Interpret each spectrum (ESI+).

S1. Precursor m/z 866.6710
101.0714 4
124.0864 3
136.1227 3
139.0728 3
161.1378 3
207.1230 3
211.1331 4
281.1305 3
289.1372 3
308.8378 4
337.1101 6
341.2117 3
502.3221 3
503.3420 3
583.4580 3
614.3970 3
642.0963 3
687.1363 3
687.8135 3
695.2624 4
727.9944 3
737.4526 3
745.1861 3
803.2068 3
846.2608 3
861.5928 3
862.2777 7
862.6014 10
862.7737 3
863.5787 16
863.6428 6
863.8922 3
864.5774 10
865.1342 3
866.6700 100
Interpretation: Small ions: 124.0864 C6H10N3+, 101.0714 C4H9N2O+. No formula scored well. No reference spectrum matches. Elutes at 10.4 min.

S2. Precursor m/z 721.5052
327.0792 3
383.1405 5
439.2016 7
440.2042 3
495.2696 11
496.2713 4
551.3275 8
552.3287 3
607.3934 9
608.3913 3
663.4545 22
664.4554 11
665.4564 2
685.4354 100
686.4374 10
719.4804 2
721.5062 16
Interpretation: Ion formula probably C44H70N2O4P+. This ion alone may not settle the call. Much of the strong signal is not assigned to this ion. Elutes at 10.3 min.

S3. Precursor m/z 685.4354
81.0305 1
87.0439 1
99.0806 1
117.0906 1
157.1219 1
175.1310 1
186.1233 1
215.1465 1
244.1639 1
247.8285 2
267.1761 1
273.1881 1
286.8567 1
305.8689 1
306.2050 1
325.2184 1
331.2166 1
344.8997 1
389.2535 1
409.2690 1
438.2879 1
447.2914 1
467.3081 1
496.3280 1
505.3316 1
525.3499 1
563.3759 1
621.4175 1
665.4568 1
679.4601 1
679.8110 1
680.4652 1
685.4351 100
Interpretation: Ion formula probably C42H63NaO4P+. This ion alone may not settle the call. Elutes at 10.3 min.

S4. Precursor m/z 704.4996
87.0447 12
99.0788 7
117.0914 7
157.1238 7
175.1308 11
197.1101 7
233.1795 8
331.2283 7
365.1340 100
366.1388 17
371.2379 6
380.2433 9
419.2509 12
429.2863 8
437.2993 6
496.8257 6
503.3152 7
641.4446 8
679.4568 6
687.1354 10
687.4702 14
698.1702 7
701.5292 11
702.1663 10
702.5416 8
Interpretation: Neutral losses: NH3 to 687.4702. Small ions: 117.0914 C6H13O2+, 87.0447 C4H7O2+. Tentative formulas, best first: C43H66N3O5+ (66% of fragment height). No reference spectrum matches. Elutes at 10.4 min.

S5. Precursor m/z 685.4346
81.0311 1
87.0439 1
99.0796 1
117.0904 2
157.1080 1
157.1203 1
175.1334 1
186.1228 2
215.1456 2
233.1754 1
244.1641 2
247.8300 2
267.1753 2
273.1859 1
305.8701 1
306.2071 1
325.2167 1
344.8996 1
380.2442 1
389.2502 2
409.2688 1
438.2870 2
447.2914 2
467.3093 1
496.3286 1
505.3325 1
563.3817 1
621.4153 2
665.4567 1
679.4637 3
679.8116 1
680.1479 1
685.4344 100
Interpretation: Ion formula probably C42H63NaO4P+. This ion alone may not settle the call. Elutes at 10.3 min.

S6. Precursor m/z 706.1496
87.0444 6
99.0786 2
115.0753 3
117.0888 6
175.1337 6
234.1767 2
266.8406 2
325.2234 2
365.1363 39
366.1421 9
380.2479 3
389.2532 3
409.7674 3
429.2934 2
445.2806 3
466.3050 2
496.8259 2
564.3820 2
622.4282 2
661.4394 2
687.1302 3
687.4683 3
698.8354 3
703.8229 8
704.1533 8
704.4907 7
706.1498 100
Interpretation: Small ions: 115.0753 C6H11O2+, 87.0444 C4H7O2+. No formula scored well. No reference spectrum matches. Elutes at 10.5 min.

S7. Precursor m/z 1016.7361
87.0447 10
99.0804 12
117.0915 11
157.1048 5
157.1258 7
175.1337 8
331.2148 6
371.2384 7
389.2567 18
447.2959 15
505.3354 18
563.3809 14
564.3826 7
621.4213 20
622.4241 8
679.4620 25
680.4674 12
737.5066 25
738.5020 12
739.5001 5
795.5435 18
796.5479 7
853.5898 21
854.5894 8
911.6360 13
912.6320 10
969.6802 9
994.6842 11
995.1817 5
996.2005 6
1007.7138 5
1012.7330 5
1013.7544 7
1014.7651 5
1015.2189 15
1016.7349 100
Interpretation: Small ions: 117.0915 C6H13O2+, 99.0804 C6H11O+, 87.0447 C4H7O2+. No formula scored well. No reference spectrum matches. Elutes at 10.3 min.

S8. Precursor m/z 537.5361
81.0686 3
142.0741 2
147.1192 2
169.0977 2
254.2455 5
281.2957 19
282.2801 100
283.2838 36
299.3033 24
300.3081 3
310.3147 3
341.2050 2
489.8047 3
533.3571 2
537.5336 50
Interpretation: The ion is C34H69N2O2+. A better scan would help confirm this. Elutes at 10.4 min.

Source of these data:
Organism: Homo sapiens
MS platform: maXis
Study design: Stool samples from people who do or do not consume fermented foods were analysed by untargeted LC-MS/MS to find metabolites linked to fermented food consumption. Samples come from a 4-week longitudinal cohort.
Material: feces
Dataset: Danone fermentation study
Keywords: fecal, fermentation, fermented foods
Accession: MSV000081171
